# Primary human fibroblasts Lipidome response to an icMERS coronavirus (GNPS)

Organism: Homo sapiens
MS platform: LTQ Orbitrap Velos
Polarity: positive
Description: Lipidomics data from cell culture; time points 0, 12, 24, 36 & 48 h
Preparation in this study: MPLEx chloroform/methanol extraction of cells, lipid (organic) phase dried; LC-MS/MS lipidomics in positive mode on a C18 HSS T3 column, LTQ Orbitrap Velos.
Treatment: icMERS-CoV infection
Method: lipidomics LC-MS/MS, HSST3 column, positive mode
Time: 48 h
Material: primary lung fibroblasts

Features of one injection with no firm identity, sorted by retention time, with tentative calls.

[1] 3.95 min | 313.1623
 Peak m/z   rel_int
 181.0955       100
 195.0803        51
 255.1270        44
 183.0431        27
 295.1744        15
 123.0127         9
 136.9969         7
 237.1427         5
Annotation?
Ion formula probably C14H26NaO6+. This scan alone may not settle the call. Much of the strong signal is not assigned to this ion.

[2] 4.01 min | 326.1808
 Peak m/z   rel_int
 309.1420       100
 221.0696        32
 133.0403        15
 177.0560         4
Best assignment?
Composition C13H28NO8+; not identified further. This scan alone may not settle the call.

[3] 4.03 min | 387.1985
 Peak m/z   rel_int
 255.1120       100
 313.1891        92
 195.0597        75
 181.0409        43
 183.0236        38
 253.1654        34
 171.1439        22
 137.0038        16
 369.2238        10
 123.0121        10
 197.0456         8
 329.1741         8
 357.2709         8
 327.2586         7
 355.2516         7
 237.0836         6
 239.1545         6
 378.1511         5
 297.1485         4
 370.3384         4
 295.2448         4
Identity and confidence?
Ion formula probably C17H32NaO8+. This scan alone may not settle the call. Much of the strong signal is not assigned to this ion.

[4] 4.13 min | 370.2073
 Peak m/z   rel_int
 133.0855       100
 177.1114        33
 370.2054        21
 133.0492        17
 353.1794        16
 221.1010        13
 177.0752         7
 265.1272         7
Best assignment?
Mass differences fit NH3 to 353.1794. Ranked ion formulas (unconfirmed): C15H32NO9+ 0.62. If right, neutral C15H28O9, [M+NH4]+. Assuming C15H32NO9+: fragments: 353.1794 C15H29O9+, 265.1272 C11H21O7+, 221.1010 C9H17O6+, 177.1114 C8H17O4+, 177.0752 C7H13O5+, 133.0855 C6H13O3+, 133.0492 C5H9O4+. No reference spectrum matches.

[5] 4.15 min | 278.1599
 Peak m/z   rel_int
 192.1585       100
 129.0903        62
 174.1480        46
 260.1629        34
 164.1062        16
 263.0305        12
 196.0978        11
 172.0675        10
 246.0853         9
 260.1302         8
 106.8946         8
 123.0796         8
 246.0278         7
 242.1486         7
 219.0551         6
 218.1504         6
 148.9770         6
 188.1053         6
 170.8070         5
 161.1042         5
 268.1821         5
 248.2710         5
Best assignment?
Mass differences fit C3H2O3 to 192.1585. Ranked ion formulas (unconfirmed): C12H24NO6+ 0.49. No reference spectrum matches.

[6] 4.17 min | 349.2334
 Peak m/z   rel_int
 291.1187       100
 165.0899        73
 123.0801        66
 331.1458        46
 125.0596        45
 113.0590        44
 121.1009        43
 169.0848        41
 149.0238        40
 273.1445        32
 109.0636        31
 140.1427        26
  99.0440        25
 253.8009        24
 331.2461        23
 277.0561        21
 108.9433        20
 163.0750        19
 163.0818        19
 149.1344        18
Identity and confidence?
Fragments with one fitting formula: 140.1427 C9H18N+, 121.1009 C9H13+. Formula: undetermined. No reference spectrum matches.

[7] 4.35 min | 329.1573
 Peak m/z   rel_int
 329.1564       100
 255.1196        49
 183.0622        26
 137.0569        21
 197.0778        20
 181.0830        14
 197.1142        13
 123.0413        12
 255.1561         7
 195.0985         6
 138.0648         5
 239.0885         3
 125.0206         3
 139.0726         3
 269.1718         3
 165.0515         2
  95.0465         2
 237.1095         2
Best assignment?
Mass differences fit C2H2O3 to 255.1561, C5H8O4 to 197.1142. Ranked ion formulas (unconfirmed): C14H26NaO7+ 0.11. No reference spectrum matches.

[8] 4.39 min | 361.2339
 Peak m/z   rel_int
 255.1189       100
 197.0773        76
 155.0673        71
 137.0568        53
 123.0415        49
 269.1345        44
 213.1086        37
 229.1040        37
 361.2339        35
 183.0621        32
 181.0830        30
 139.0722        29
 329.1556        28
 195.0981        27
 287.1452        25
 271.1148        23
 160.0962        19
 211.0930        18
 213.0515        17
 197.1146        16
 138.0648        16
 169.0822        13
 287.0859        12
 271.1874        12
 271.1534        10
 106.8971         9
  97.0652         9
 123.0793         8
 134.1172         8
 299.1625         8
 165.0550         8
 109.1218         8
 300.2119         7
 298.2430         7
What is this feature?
Ion formula probably C17H33N2O6+. This ion alone may not settle the call.

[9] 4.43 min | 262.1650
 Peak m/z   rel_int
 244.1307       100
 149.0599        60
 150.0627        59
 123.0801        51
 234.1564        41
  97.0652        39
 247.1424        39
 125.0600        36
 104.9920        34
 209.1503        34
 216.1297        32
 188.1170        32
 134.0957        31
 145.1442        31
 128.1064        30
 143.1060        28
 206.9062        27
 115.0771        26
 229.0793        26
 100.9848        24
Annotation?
Fragments with one fitting formula: 145.1442 C6H17N4+, 97.0652 C6H9O+. Formula: undetermined. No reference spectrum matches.

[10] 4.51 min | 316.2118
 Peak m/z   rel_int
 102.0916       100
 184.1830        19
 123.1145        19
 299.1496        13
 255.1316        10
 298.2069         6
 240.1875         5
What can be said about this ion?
Ion C16H30NO5+, likely [M+H]+ of C16H29NO5; structure open. This scan alone may not settle the call. Confidence 0.85.
Peak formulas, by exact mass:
  m/z 102.0916 C5H12NO+
Ranked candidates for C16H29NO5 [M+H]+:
  0.09 COC(=O)CCC(=O)OCCN1C(C)(C)CC(O)CC1(C)C
  0.03 CC1(C)CC(OC(=O)CCCC(=O)O)CC(C)(C)N1CCO (in silico)
  0.88 none of these

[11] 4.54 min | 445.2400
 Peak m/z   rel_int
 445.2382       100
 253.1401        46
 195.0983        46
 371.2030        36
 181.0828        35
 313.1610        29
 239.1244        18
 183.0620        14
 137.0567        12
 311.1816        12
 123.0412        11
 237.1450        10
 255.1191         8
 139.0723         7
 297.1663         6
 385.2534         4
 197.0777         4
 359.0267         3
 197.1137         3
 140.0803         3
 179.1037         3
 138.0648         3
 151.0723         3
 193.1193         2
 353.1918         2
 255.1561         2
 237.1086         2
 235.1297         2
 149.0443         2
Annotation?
Ion formula probably C20H38NaO9+. Confidence 0.69.
Peak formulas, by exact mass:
  m/z 123.0412 C5H8NaO2+
  m/z 137.0567 C6H10NaO2+
  m/z 139.0723 C6H12NaO2+
  m/z 149.0443 C5H9O5+
  m/z 151.0723 C7H12NaO2+
  m/z 179.1037 C9H16NaO2+
  m/z 181.0828 C8H14NaO3+
  m/z 183.0620 C7H12NaO4+
  m/z 193.1193 C10H18NaO2+
  m/z 195.0983 C9H16NaO3+
  m/z 197.0777 C8H14NaO4+
  m/z 197.1137 C9H18NaO3+
  m/z 235.1297 C12H20NaO3+
  m/z 237.1086 C11H18NaO4+
  m/z 237.1450 C12H22NaO3+
  m/z 239.1244 C11H20NaO4+
  m/z 253.1401 C12H22NaO4+
  m/z 255.1191 C11H20NaO5+
  m/z 255.1561 C12H24NaO4+
  m/z 297.1663 C14H26NaO5+
  m/z 311.1816 C15H28NaO5+
  m/z 313.1610 C14H26NaO6+
  m/z 353.1918 C17H30NaO6+ (loss of C3H8O3)
  m/z 445.2382 C20H38NaO9+ (precursor)

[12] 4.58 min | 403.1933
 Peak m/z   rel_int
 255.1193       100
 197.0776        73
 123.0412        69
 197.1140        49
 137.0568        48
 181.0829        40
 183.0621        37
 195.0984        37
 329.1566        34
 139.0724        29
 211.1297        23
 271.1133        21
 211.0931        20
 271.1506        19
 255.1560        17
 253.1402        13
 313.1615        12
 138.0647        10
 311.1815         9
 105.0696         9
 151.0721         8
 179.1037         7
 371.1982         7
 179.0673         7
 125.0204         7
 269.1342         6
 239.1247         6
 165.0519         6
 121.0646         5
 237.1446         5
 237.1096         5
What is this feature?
Ion C17H32NaO9+, likely [M+Na]+ of C17H32O9; structure open. Confidence 0.76.
Peak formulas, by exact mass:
  m/z 105.0696 C8H9+
  m/z 121.0646 C8H9O+
  m/z 123.0412 C5H8NaO2+
  m/z 125.0204 C4H6NaO3+
  m/z 137.0568 C6H10NaO2+
  m/z 139.0724 C6H12NaO2+
  m/z 151.0721 C7H12NaO2+
  m/z 165.0519 C7H10NaO3+
  m/z 179.0673 C8H12NaO3+
  m/z 179.1037 C9H16NaO2+
  m/z 181.0829 C8H14NaO3+
  m/z 183.0621 C7H12NaO4+
  m/z 195.0984 C9H16NaO3+
  m/z 197.0776 C8H14NaO4+
  m/z 197.1140 C9H18NaO3+
  m/z 211.0931 C9H16NaO4+
  m/z 211.1297 C10H20NaO3+
  m/z 237.1096 C11H18NaO4+
  m/z 237.1446 C12H22NaO3+
  m/z 239.1247 C11H20NaO4+
  m/z 253.1402 C12H22NaO4+
  m/z 255.1193 C11H20NaO5+
  m/z 255.1560 C12H24NaO4+
  m/z 269.1342 C12H22NaO5+
  m/z 271.1133 C11H20NaO6+
  m/z 271.1506 C12H24NaO5+
  m/z 311.1815 C15H28NaO5+ (loss of C2H4O4)

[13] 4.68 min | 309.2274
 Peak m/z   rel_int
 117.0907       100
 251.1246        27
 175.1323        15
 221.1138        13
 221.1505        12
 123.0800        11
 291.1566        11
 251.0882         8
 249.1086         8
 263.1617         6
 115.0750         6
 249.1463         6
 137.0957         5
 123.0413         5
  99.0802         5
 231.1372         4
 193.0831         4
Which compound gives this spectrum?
[M+H]+ of C15H32O6; a weak lead is PPG (5), CC(O)COC(C)COC(C)COC(C)COC(C)CO or something close to it. Class: Organooxygen compounds. Confidence 0.52.
Peak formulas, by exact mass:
  m/z 99.0802 C6H11O+
  m/z 115.0750 C6H11O2+
  m/z 117.0907 C6H13O2+
  m/z 123.0800 C8H11O+
  m/z 137.0957 C9H13O+
  m/z 175.1323 C9H19O3+
Ranked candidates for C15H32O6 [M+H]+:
  0.14 PPG (5), CC(O)COC(C)COC(C)COC(C)COC(C)CO
  0.11 OCCCOCCCOCCCOCCCOCCCO
  0.04 COC(C)COCC(C)OCCOC(C)COCC(C)O
  0.71 none of these

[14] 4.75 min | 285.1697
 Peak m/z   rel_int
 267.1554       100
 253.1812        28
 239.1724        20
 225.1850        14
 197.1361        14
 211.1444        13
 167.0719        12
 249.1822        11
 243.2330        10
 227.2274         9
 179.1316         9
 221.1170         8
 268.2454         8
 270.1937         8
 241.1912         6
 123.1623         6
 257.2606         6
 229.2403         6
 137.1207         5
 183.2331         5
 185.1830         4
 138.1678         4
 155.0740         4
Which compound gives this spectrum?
Ion formula probably C15H25O5+. This scan alone may not settle the call.

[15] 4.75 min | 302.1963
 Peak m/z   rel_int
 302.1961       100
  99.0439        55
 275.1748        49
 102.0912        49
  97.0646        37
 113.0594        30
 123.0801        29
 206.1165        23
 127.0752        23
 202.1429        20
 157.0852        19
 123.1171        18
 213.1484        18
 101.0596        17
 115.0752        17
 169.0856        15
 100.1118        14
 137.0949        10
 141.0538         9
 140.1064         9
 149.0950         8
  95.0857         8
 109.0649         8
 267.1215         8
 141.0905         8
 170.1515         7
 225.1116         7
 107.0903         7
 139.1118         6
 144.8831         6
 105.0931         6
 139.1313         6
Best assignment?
Ion formula probably C15H28NO5+. This scan alone may not settle the call. Confidence 0.89.
Peak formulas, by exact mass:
  m/z 95.0857 C7H11+
  m/z 97.0646 C6H9O+
  m/z 99.0439 C5H7O2+
  m/z 100.1118 C6H14N+
  m/z 101.0596 C5H9O2+
  m/z 102.0912 C5H12NO+
  m/z 109.0649 C7H9O+
  m/z 113.0594 C6H9O2+
  m/z 115.0752 C6H11O2+
  m/z 123.0801 C8H11O+
  m/z 123.1171 C9H15+
  m/z 127.0752 C7H11O2+
  m/z 137.0949 C9H13O+
  m/z 139.1118 C9H15O+
  m/z 140.1064 C8H14NO+
  m/z 141.0538 C7H9O3+
  m/z 141.0905 C8H13O2+
  m/z 149.0950 C10H13O+
  m/z 157.0852 C8H13O3+
  m/z 169.0856 C9H13O3+
  m/z 202.1429 C10H20NO3+
  m/z 206.1165 C12H16NO2+ (loss of C3H12O3)
  m/z 213.1484 C12H21O3+ (loss of C3H7NO2)
  m/z 225.1116 C12H17O4+ (loss of C3H11NO)
  m/z 302.1961 C15H28NO5+ (precursor)
